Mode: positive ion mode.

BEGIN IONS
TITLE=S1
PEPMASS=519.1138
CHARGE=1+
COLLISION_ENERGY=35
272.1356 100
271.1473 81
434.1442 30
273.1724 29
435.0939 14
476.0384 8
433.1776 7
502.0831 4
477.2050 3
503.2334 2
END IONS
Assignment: Ion formula probably C24H23O13+. A better scan would help confirm this. Much of the strong signal is not assigned to this ion. Retention 50.1 min.

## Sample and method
Listed for the study as a whole: Petroselinum crispum, blank sample
MS platform: LTQ-FT (Thermo Fisher Scientific)
This injection: cultivar: Paramount; tissue: shoot; treatment: cultivation shelf grown, 15N labeled; organism: Petroselinum crispum
Project: LC-MS analysis of parsley
